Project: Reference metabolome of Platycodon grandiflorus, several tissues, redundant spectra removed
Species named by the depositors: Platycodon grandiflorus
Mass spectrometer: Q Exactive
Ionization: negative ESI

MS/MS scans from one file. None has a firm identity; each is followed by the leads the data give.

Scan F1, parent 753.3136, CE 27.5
121.0297[0.13] (C7H5O2-)
122.0376[0.18] (C7H6O2-•)
133.0299[0.10] (C8H5O2-)
134.0375[0.09]
145.0298[0.08] (C9H5O2-)
147.0456[0.07] (C9H7O2-)
149.0246[0.34] (C8H5O3-)
149.0607[0.11] (C9H9O2-)
150.0324[1.00] (C8H6O3-•)
164.0484[0.09]
165.0558[0.93] (C9H9O3-)
195.0664[0.38] (C10H11O4-)
361.1663[0.23] (C20H25O6-)
509.2187[0.31] (C29H33O8-)
657.2708[0.17] (C38H41O10- loss of C2H8O4)
658.2775[0.07]
687.2819[0.11] (C39H43O11- loss of CH6O3)
705.2921[0.09] (C39H45O12- loss of CH4O2)
Annotation?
Tentatively COc1cc(C(O)C(CO)Oc2ccc(CC(CO)C(CO)Cc3ccc(OC(CO)C(O)c4ccc(O)c(OC)c4)c(OC)c3)cc2OC)ccc1O or a related isomer (C40H50O14, [M-H]-). Class: Dibenzylbutane lignans.
Possible structures for C40H50O14 [M-H]- (probability): 29% COc1cc(C(O)C(CO)Oc2ccc(CC(CO)C(CO)Cc3ccc(OC(CO)C(O)c4ccc(O)c(OC)c4)c(OC)c3)cc2OC)ccc1O | 5% COc1cc(CC(CO)C(CO)Cc2ccc(OC(CO)C(O)c3ccc(OC(CO)C(O)c4ccc(O)c(OC)c4)c(OC)c3)c(OC)c2)ccc1O (in silico) | 66% something else

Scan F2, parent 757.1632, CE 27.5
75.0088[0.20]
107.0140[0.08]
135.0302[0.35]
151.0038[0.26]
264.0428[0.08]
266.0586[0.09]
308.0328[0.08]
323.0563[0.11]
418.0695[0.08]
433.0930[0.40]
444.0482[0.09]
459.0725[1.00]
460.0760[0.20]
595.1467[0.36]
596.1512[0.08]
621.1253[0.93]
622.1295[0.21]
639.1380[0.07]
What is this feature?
Fragments with one fitting formula: 75.0088 C2H3O3-.

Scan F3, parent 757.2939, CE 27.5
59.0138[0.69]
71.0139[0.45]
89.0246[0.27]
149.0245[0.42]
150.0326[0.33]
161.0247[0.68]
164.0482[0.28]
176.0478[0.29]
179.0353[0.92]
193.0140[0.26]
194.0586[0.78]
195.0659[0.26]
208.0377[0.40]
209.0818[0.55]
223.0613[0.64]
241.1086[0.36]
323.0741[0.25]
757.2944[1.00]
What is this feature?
Ranked ion formulas (unconfirmed): C36H45N4O14- (score 0.10, explains 96%). Fragments with one fitting formula: 89.0246 C3H5O3-, 71.0139 C3H3O2-, 59.0138 C2H3O2-. Often a marker: 89.0246 (lactate); isomers are possible.

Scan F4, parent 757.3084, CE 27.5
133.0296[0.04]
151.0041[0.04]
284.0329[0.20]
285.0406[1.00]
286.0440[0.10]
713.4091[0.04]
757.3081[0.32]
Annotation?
Ranked ion formulas (unconfirmed): C39H49O15- (score 0.83, explains 89%). Top candidate: [M-H]- of C39H50O15.

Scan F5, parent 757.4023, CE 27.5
59.0138[0.97] (C2H3O2-)
71.0139[0.78] (C3H3O2-)
72.9933[0.07] (C2HO3-)
85.0296[0.11] (C4H5O2-)
87.0089[0.06] (C3H3O3-)
89.0246[1.00] (C3H5O3-)
95.0140[0.05] (C5H3O2-)
101.0245[0.42] (C4H5O3-)
113.0247[0.36] (C5H5O3-)
119.0351[0.42] (C4H7O4-)
143.0352[0.11] (C6H7O4-)
161.0458[0.17] (C6H9O5-)
179.0564[0.56] (C6H11O6-)
407.2955[0.07] (C28H39O2-)
433.1513[0.06]
517.3189[0.12] (C30H45O7-)
535.3284[0.99] (C30H47O8-)
536.3314[0.23]
Which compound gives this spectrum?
Best ion formula, uncertain: C38H61O15-.

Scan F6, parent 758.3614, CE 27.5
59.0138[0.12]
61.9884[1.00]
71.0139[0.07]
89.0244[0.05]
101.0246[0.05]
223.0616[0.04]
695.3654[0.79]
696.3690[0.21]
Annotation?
Ranked ion formulas (unconfirmed): C47H53NO6P- (score 0.13, explains 100%). Fragments with one fitting formula: 89.0244 C3H5O3-, 71.0139 C3H3O2-, 59.0138 C2H3O2-.

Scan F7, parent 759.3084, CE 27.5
59.0139[0.15] (C2H3O2-)
71.0140[0.12] (C3H3O2-)
75.0086[0.12] (C2H3O3-)
85.0295[0.16] (C4H5O2-)
89.0244[0.04] (C3H5O3-)
95.0138[0.03]
99.0092[0.04]
113.0246[0.15] (C5H5O3-)
121.0297[0.60] (C7H5O2-)
122.0331[0.06]
177.0560[0.08] (C10H9O3-)
231.0515[0.04] (C9H11O7-)
249.0621[0.30] (C9H13O8-)
250.0667[0.06]
371.0986[1.00] (C16H19O10-)
372.1016[0.24]
373.1029[0.08]
Which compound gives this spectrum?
Best ion formula, uncertain: C35H51O18-.

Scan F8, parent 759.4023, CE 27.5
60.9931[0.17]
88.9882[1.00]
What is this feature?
Ranked ion formulas (unconfirmed): C34H63O18- (score 0.59, explains 95%); C45H60O8P- (score 0.29, explains 95%); C47H55N2O7- (score 0.09, explains 95%). If C34H63O18-: fragments: 88.9882 C2HO4-, 60.9931 CHO3-.

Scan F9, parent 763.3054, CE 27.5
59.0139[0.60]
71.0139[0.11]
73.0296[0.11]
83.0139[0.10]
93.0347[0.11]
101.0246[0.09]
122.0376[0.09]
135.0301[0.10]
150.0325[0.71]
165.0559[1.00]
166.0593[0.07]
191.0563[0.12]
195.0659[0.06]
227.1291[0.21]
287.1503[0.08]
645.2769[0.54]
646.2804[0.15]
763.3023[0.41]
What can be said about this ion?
Fragments with one fitting formula: 101.0246 C4H5O3-, 93.0347 C6H5O-, 83.0139 C4H3O2-, 73.0296 C3H5O2-, 71.0139 C3H3O2-, 59.0139 C2H3O2-.

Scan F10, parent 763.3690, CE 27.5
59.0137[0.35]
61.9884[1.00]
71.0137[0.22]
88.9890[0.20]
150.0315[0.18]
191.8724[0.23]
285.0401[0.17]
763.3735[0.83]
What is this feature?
Fragments with one fitting formula: 150.0315 C6H4N3O2-, 71.0137 C3H3O2-, 59.0137 C2H3O2-.

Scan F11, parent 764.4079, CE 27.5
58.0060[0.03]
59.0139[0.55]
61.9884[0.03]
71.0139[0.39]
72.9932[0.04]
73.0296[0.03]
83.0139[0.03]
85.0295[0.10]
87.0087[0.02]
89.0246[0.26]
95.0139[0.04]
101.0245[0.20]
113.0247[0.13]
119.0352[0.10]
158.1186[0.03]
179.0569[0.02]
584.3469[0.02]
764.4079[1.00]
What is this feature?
Fragments with one fitting formula: 158.1186 C8H16NO2-, 119.0352 C4H7O4-, 113.0247 C5H5O3-, 101.0245 C4H5O3-, 95.0139 C5H3O2-, 89.0246 C3H5O3-, 85.0295 C4H5O2-, 83.0139 C4H3O2-, 73.0296 C3H5O2-, 72.9932 C2HO3-, 71.0139 C3H3O2-, 59.0139 C2H3O2-. Often a marker: 113.0247 (hexuronic acid or hexose fragment), 89.0246 (lactate); isomers are possible.

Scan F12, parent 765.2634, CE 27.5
59.0139[0.04] (C2H3O2-)
103.0403[0.07] (C4H7O3-)
133.0298[0.14] (C8H5O2-)
151.0037[0.05]
175.0404[0.03]
285.0408[1.00] (C15H9O6-)
286.0442[0.12]
Annotation?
Best ion formula, uncertain: C36H45O18-.

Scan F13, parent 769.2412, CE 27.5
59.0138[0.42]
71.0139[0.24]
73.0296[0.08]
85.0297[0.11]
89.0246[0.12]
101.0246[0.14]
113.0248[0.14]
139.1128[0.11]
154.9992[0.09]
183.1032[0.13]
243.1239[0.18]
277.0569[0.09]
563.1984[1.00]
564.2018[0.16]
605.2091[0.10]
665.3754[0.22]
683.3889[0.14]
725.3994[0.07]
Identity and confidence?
Fragments with one fitting formula: 139.1128 C9H15O-, 113.0248 C5H5O3-, 101.0246 C4H5O3-, 89.0246 C3H5O3-, 85.0297 C4H5O2-, 73.0296 C3H5O2-, 71.0139 C3H3O2-, 59.0138 C2H3O2-.

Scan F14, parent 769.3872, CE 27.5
57.0345[0.06] (C3H5O-)
59.0139[1.00] (C2H3O2-)
71.0139[0.62] (C3H3O2-)
73.0296[0.09] (C3H5O2-)
83.0139[0.08] (C4H3O2-)
85.0296[0.24] (C4H5O2-)
87.0090[0.06] (C3H3O3-)
89.0246[0.38] (C3H5O3-)
101.0245[0.34] (C4H5O3-)
113.0247[0.29] (C5H5O3-)
119.0352[0.14] (C4H7O4-)
503.3203[0.06]
665.3759[0.84] (C32H57O14- loss of C3H4O4)
666.3796[0.18]
683.3863[0.58] (C32H59O15- loss of C3H2O3)
684.3941[0.09]
725.3975[0.33] (C34H61O16- loss of CO2)
726.4018[0.09]
Annotation?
Likely formula C35H62O18 ([M-H]-, ion C35H61O18-).

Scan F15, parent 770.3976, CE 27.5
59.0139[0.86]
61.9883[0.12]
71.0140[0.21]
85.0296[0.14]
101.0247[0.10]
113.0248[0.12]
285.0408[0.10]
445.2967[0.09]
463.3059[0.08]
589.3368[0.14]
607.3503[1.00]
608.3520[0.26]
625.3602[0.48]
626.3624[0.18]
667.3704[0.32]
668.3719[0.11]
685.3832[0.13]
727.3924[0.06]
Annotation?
Fragments with one fitting formula: 113.0248 C5H5O3-, 101.0247 C4H5O3-, 85.0296 C4H5O2-, 71.0140 C3H3O2-, 59.0139 C2H3O2-.

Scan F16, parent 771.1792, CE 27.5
59.0139[0.11] (C2H3O2-)
61.9884[0.04]
71.0139[0.07] (C3H3O2-)
89.0244[0.03]
101.0245[0.04] (C4H5O3-)
113.0247[0.03]
161.0250[0.05] (C9H5O3-)
253.0927[0.04]
255.0302[1.00]
256.0340[0.11]
283.0252[0.64]
284.0305[0.11]
285.0408[0.33] (C15H9O6-)
449.2758[0.06]
609.1254[0.33] (C30H25O14- loss of C6H10O5)
610.1286[0.08]
667.3911[0.05]
771.1784[0.12] (C36H35O19- precursor)
Which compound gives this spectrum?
Tentatively O=C(C=Cc1ccc(O)c(O)c1)OCC1OC(Oc2c(-c3ccc(O)cc3)oc3cc(OC4OC(CO)C(O)C(O)C4O)cc(O)c3c2=O)C(O)C(O)C1O or a related isomer (C36H36O19, [M-H]-).
Possible structures for C36H36O19 [M-H]- (probability): 39% O=C(C=Cc1ccc(O)c(O)c1)OCC1OC(Oc2c(-c3ccc(O)cc3)oc3cc(OC4OC(CO)C(O)C(O)C4O)cc(O)c3c2=O)C(O)C(O)C1O | 61% something else

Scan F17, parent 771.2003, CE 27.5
133.0298[0.04] (C8H5O2-)
284.0331[0.13] (C15H8O6-•)
285.0407[1.00] (C15H9O6-)
286.0439[0.10]
447.0940[0.05] (C21H19O11-)
609.1464[0.42] (C27H29O16- loss of C6H10O5)
610.1498[0.09]
771.1976[0.04] (C33H39O21- precursor)
Identity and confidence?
Tentatively O=c1c(OC2OC(CO)C(OC3OC(CO)C(O)C(O)C3O)C(O)C2O)c(-c2ccc(O)cc2)oc2cc(OC3OC(CO)C(O)C(O)C3O)cc(O)c12 or a related isomer (C33H40O21, [M-H]-). Class: Flavonoids.
Possible structures for C33H40O21 [M-H]- (probability): 20% Kaempferol 3-sophoroside-7-glucoside, O=c1c(OC2OC(CO)C(O)C(O)C2OC2OC(CO)C(O)C(O)C2O)c(-c2ccc(O)cc2)oc2cc(OC3OC(CO)C(O)C(O)C3O)cc(O)c12 | 11% O=c1c(OC2OC(CO)C(OC3OC(CO)C(O)C(O)C3O)C(O)C2O)c(-c2ccc(O)cc2)oc2cc(OC3OC(CO)C(O)C(O)C3O)cc(O)c12 | 5% Kaempferol 3,7,4'-O-triglucoside, O=c1c(OC2OC(CO)C(O)C(O)C2O)c(-c2ccc(OC3OC(CO)C(O)C(O)C3O)cc2)oc2cc(OC3OC(CO)C(O)C(O)C3O)cc(O)c12 | 4% Kaempferol 3-gentiobioside-7-glucoside, O=c1c(OC2OC(COC3OC(CO)C(O)C(O)C3O)C(O)C(O)C2O)c(-c2ccc(O)cc2)oc2cc(OC3OC(CO)C(O)C(O)C3O)cc(O)c12 | 60% something else

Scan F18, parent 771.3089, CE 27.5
59.0138[0.29] (C2H3O2-)
71.0139[0.20] (C3H3O2-)
75.0088[0.14] (C2H3O3-)
85.0296[0.25] (C4H5O2-)
87.0088[0.09] (C3H3O3-)
91.0554[0.11] (C7H7-)
99.0089[0.07] (C4H3O3-)
113.0247[0.26] (C5H5O3-)
121.0297[0.24] (C7H5O2-)
138.0563[0.64]
179.1082[0.10] (C11H15O2-)
205.1237[0.09] (C13H17O2-)
249.0619[0.21] (C9H13O8-)
267.0727[0.57] (C9H15O9-)
285.0408[0.21] (C15H9O6-)
385.1145[1.00] (C17H21O10-)
386.1182[0.15]
505.2079[0.08] (C26H33O10-)
Which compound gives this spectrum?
Best ion formula, uncertain: C36H51O18-.

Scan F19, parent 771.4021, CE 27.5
59.0139[1.00] (C2H3O2-)
69.0564[0.07]
71.0139[0.66] (C3H3O2-)
73.0296[0.16] (C3H5O2-)
83.0139[0.07] (C4H3O2-)
85.0295[0.25] (C4H5O2-)
89.0246[0.37] (C3H5O3-)
101.0246[0.33] (C4H5O3-)
113.0246[0.29] (C5H5O3-)
119.0352[0.14] (C4H7O4-)
149.0455[0.15] (C5H9O5-)
505.3382[0.10] (C26H49O9-)
667.3918[0.94] (C32H59O14- loss of C3H4O4)
668.3934[0.25]
685.4020[0.41] (C32H61O15- loss of C3H2O3)
686.4053[0.12]
727.4142[0.24] (C34H63O16- loss of CO2)
728.4160[0.07]
What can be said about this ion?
Likely formula C35H64O18 ([M-H]-, ion C35H63O18-).

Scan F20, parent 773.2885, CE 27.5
59.0138[0.49] (C2H3O2-)
71.0138[0.25] (C3H3O2-)
83.0139[0.13] (C4H3O2-)
89.0246[0.11] (C3H5O3-)
101.0244[0.14] (C4H5O3-)
113.0244[0.12] (C5H5O3-)
149.0246[0.29] (C8H5O3-)
164.0481[0.21] (C9H8O3-•)
193.0145[0.24] (C9H5O5-)
208.0378[0.51] (C10H8O5-•)
223.0613[1.00] (C11H11O5-)
227.1290[0.13] (C12H19O4-)
287.1498[0.15] (C14H23O6-)
391.0463[0.14] (C21H11O8-)
431.1932[0.13] (C20H31O10-)
469.1562[0.14] (C18H29O14-)
655.2624[0.20] (C31H43O15- loss of C4H6O4)
773.2887[0.18] (C35H49O19- precursor)
Identity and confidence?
Likely formula C35H50O19 ([M-H]-, ion C35H49O19-).

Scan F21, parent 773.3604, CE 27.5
59.0139[0.13] (C2H3O2-)
135.0454[0.11] (C8H7O2-)
140.0720[0.20]
149.0246[0.31] (C8H5O3-)
150.0279[0.11]
151.0038[0.17]
164.0481[0.25] (C9H8O3-•)
179.0713[0.11] (C10H11O3-)
193.0145[0.15] (C9H5O5-)
208.0379[0.40] (C10H8O5-•)
209.0413[0.17]
223.0614[1.00] (C11H11O5-)
224.0648[0.51]
225.0668[0.22]
385.1145[0.16] (C17H21O10-)
386.1172[0.13] (C24H18O5-•)
387.1188[0.10]
387.1664[0.22] (C18H27O9-)
Best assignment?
Best ion formula, uncertain: C37H57O17-.

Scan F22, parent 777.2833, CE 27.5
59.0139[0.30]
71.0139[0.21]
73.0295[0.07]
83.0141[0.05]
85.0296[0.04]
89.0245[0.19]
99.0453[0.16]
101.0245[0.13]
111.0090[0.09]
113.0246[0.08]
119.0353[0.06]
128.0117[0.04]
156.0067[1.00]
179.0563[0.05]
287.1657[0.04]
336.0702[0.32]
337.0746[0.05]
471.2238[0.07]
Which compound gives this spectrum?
Fragments with one fitting formula: 119.0353 C4H7O4-, 113.0246 C5H5O3-, 111.0090 C5H3O3-, 101.0245 C4H5O3-, 99.0453 C5H7O2-, 89.0245 C3H5O3-, 73.0295 C3H5O2-, 71.0139 C3H3O2-, 59.0139 C2H3O2-. Often a marker: 89.0245 (lactate); isomers are possible.

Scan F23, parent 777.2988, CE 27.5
59.0139[0.10] (C2H3O2-)
69.0293[0.22]
96.9603[1.00]
98.9562[0.35]
137.0248[0.15] (C7H5O3-)
150.0326[0.13] (C8H6O3-•)
165.0196[0.77] (C8H5O4-)
165.0560[0.16] (C9H9O3-)
179.0354[0.20] (C9H7O4-)
180.0431[0.59] (C9H8O4-•)
194.0581[0.10] (C10H10O4-•)
195.0665[0.79] (C10H11O4-)
225.0772[0.46] (C11H13O5-)
285.0398[0.10]
359.1507[0.38] (C20H23O6-)
447.0925[0.12]
567.2236[0.44] (C31H35O10-)
615.2458[0.27] (C32H39O12- loss of C6H10O5)
Which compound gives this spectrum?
Likely formula C38H50O17 ([M-H]-, ion C38H49O17-).

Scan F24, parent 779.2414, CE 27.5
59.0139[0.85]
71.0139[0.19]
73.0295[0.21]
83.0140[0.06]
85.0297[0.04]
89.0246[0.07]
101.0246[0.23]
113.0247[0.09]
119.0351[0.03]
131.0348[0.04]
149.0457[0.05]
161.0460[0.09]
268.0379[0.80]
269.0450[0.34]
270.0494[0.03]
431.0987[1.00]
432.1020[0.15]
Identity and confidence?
Fragments with one fitting formula: 161.0460 C6H9O5-, 149.0457 C5H9O5-, 113.0247 C5H5O3-, 101.0246 C4H5O3-, 89.0246 C3H5O3-, 83.0140 C4H3O2-, 73.0295 C3H5O2-, 71.0139 C3H3O2-, 59.0139 C2H3O2-.

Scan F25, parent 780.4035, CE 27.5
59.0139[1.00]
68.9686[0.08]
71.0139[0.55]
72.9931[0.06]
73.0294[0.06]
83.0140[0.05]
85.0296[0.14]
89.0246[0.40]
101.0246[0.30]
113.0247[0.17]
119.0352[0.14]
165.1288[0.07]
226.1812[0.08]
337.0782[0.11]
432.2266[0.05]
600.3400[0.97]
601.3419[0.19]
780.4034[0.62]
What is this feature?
Losses from the precursor: C6H12O6 to 600.3400. Fragments with one fitting formula: 165.1288 C11H17O-, 119.0352 C4H7O4-, 113.0247 C5H5O3-, 101.0246 C4H5O3-, 89.0246 C3H5O3-, 85.0296 C4H5O2-, 83.0140 C4H3O2-, 73.0294 C3H5O2-, 72.9931 C2HO3-, 71.0139 C3H3O2-, 59.0139 C2H3O2-. Often a marker: 113.0247 (hexuronic acid or hexose fragment), 89.0246 (lactate); isomers are possible.
